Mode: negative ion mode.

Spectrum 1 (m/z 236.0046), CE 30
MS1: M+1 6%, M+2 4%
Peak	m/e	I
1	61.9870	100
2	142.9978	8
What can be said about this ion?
Candidate ion formulas, none certain: C6H6NO9- 0.51; C7H10NO4S2- 0.49. It comes off at 4.1 min.

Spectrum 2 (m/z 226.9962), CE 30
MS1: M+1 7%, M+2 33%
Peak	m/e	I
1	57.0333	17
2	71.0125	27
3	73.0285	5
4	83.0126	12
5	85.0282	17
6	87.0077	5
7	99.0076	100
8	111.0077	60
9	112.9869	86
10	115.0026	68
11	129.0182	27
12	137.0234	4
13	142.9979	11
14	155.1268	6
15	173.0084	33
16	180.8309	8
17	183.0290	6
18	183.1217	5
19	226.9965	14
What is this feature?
C6H8ClO7-; most likely C6H9ClO7 as [M-H]-. No structure assigned. Estimated probability 0.79. It comes off at 4.1 min.
Peak formulas, by exact mass: 57.0333 C3H5O-; 71.0125 C3H3O2-; 73.0285 C3H5O2-; 83.0126 C4H3O2-; 85.0282 C4H5O2-; 87.0077 C3H3O3-; 99.0076 C4H3O3-; 111.0077 C5H3O3-; 112.9869 C4HO4-; 115.0026 C4H3O4-; 129.0182 C5H5O4- loss of CH3ClO3; 142.9979 C5H3O5- loss of CH5ClO2; 173.0084 C6H5O6- loss of H3ClO; 226.9965 precursor
Ranked candidates: O=C1OC(C(O)CO)C2(O)OC12O as [M+Cl]-: 8%; 5-[(1S)-1,2-dihydroxyethyl]-4-hydroperoxyoxolane-2,3-dione, O=C1OC(C(O)CO)C(OO)C1=O as [M+Cl]-: 7%; 5-[(1S)-1,2-dihydroxyethyl]-3,3-dihydroxyoxolane-2,4-dione, O=C1OC(C(O)CO)C(=O)C1(O)O as [M+Cl]-: 6%; O=C(O)C(O)C(O)C(Cl)C(O)C(=O)O as [M-H]- (in silico): 4%; something else: 75%

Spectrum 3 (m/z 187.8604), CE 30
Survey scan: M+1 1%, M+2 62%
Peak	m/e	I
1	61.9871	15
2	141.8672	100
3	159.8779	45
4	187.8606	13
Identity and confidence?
Likely inorganic or metal-containing ion. Estimated probability 0.80. It comes off at 4.1 min.

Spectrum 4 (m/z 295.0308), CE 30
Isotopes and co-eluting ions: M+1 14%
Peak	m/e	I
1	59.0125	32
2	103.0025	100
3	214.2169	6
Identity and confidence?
Best ion formula, uncertain: C9H11O11-. This scan alone may not settle the call. Estimated probability 0.86. It comes off at 4.2 min.
Peak formulas, by exact mass: 59.0125 C2H3O2-; 103.0025 C3H3O4-
Ranked candidates for C9H12O11 [M-H]-: O=C1OC(O)(CO)C(=O)OC(O)(CO)C(=O)OC1CO: 19%; O=COC1OC(OC(C(=O)O)C(=O)O)C(O)C(O)C1O: 6%; something else: 75%

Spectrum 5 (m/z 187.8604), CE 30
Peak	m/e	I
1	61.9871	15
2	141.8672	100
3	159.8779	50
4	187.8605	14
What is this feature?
Likely inorganic or metal-containing ion. Estimated probability 0.80. It comes off at 4.2 min.

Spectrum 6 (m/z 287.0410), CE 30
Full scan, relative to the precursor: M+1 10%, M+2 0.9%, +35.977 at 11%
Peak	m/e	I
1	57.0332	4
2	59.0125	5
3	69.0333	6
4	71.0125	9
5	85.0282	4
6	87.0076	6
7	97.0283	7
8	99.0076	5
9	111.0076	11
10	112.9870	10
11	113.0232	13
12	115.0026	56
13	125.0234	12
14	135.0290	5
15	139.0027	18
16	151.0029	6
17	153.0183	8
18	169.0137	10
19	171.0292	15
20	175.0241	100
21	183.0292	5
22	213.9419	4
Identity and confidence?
Best ion formula, uncertain: C11H11O9-. Estimated probability 0.76. It comes off at 4.2 min.
Peak formulas, by exact mass: 57.0332 C3H5O-; 59.0125 C2H3O2-; 69.0333 C4H5O-; 71.0125 C3H3O2-; 85.0282 C4H5O2-; 87.0076 C3H3O3-; 97.0283 C5H5O2-; 99.0076 C4H3O3-; 111.0076 C5H3O3-; 112.9870 C4HO4-; 113.0232 C5H5O3-; 115.0026 C4H3O4-; 125.0234 C6H5O3-; 135.0290 C4H7O5-; 153.0183 C7H5O4-; 169.0137 C7H5O5-; 171.0292 C7H7O5-; 175.0241 C6H7O6-; 183.0292 C8H7O5-

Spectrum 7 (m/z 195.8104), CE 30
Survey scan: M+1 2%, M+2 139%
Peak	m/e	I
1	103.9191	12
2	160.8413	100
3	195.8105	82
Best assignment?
Likely inorganic or metal-containing ion. Estimated probability 0.80. It comes off at 4.1 min.

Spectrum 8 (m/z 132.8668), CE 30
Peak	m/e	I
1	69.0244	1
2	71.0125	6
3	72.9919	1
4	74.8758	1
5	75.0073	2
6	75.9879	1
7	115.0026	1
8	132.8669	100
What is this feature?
No confident match or formula. It comes off at 4.1 min.

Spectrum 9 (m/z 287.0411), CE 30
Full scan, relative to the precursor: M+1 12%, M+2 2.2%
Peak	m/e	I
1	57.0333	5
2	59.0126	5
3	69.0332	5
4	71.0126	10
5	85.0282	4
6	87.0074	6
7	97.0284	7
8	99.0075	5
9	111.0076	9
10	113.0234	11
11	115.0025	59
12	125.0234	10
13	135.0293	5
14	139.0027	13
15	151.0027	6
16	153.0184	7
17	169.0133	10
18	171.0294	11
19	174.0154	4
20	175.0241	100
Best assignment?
Best ion formula, uncertain: C11H11O9-. Estimated probability 0.76. It comes off at 4.1 min.
Peak formulas, by exact mass: 57.0333 C3H5O-; 59.0126 C2H3O2-; 69.0332 C4H5O-; 71.0126 C3H3O2-; 85.0282 C4H5O2-; 87.0074 C3H3O3-; 97.0284 C5H5O2-; 99.0075 C4H3O3-; 111.0076 C5H3O3-; 113.0234 C5H5O3-; 115.0025 C4H3O4-; 125.0234 C6H5O3-; 135.0293 C4H7O5-; 153.0184 C7H5O4-; 169.0133 C7H5O5-; 171.0294 C7H7O5-; 175.0241 C6H7O6-

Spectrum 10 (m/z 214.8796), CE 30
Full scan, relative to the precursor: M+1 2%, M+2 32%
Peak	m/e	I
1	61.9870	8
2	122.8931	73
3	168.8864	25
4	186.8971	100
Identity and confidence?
Likely inorganic or metal-containing ion. Estimated probability 0.80. It comes off at 4.1 min.

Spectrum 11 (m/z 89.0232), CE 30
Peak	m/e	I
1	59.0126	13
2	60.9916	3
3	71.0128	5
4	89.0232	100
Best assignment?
C3H5O3-; most likely C3H6O3 as [M-H]-. No structure assigned. Estimated probability 0.89. It comes off at 4.2 min.
Peak formulas, by exact mass: 59.0126 C2H3O2- loss of CH2O; 60.9916 CHO3- loss of C2H4; 71.0128 C3H3O2- loss of H2O; 89.0232 precursor
Ranked candidates for C3H6O3 [M-H]-: 3-hydroxypropionic acid, O=C(O)CCO: 25%; Dihydroxyacetone, O=C(CO)CO: 14%; oxetane-2,2-diol, OC1(O)CCO1: 3%; something else: 58%

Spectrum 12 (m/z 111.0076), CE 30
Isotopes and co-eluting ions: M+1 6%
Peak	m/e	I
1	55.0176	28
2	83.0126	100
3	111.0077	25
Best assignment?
Best ion formula, uncertain: C5H3O3-. Estimated probability 0.52. It comes off at 4.2 min.
Peak formulas, by exact mass: 55.0176 C3H3O- loss of C2O2; 83.0126 C4H3O2- loss of CO; 111.0077 precursor
Ranked candidates for C5H4O3 [M-H]-: 3-hydroxy-2H-pyran-2-one, O=c1occcc1O: 17%; something else: 83%

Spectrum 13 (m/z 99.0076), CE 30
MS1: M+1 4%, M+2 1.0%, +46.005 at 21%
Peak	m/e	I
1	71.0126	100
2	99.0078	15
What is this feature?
The ion is C4H3O3-. This scan alone may not settle the call. Estimated probability 0.98. It comes off at 4.2 min.
Peak formulas, by exact mass: 71.0126 C3H3O2- loss of CO; 99.0078 precursor

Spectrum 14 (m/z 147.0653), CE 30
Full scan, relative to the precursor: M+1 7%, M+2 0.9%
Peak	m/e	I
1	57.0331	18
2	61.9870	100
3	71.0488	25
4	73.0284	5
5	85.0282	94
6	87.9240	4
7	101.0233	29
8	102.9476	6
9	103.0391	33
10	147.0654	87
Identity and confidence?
The ion is C6H11O4-. Estimated probability 1.00. It comes off at 4.1 min.
Peak formulas, by exact mass: 57.0331 C3H5O- loss of C3H6O3; 71.0488 C4H7O- loss of C2H4O3; 73.0284 C3H5O2- loss of C3H6O2; 85.0282 C4H5O2- loss of C2H6O2; 101.0233 C4H5O3- loss of C2H6O; 103.0391 C4H7O3- loss of C2H4O; 147.0654 precursor

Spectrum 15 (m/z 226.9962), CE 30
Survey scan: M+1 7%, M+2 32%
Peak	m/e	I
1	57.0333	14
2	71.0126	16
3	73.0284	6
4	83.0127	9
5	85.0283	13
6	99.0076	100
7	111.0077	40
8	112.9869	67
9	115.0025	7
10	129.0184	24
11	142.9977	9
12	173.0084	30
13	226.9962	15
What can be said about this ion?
C6H8ClO7-; most likely C6H9ClO7 as [M-H]-. No structure assigned. Estimated probability 0.81. It comes off at 4.2 min.
Peak formulas, by exact mass: 57.0333 C3H5O-; 71.0126 C3H3O2-; 73.0284 C3H5O2-; 83.0127 C4H3O2-; 85.0283 C4H5O2-; 99.0076 C4H3O3-; 111.0077 C5H3O3-; 112.9869 C4HO4-; 115.0025 C4H3O4-; 129.0184 C5H5O4- loss of CH3ClO3; 142.9977 C5H3O5- loss of CH5ClO2; 173.0084 C6H5O6- loss of H3ClO; 226.9962 precursor
Ranked candidates: O=C1OC(C(O)CO)C2(O)OC12O as [M+Cl]-: 8%; 5-[(1S)-1,2-dihydroxyethyl]-4-hydroperoxyoxolane-2,3-dione, O=C1OC(C(O)CO)C(OO)C1=O as [M+Cl]-: 7%; 5-[(1S)-1,2-dihydroxyethyl]-3,3-dihydroxyoxolane-2,4-dione, O=C1OC(C(O)CO)C(=O)C1(O)O as [M+Cl]-: 6%; O=C(O)C(O)C(O)C(Cl)C(O)C(=O)O as [M-H]- (in silico): 4%; something else: 75%

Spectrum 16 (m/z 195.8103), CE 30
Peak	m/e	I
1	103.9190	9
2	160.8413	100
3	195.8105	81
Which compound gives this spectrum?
Likely inorganic or metal-containing ion. Estimated probability 0.80. It comes off at 4.1 min.

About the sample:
Organism: Arabidopsis thaliana
Instrument: Thermo Q Exactive HF hybrid Orbitrap
Method: HILIC amide, negative mode
Material: plant tissue
Data set: Arabidopsis Nit1 knockout metabolomics
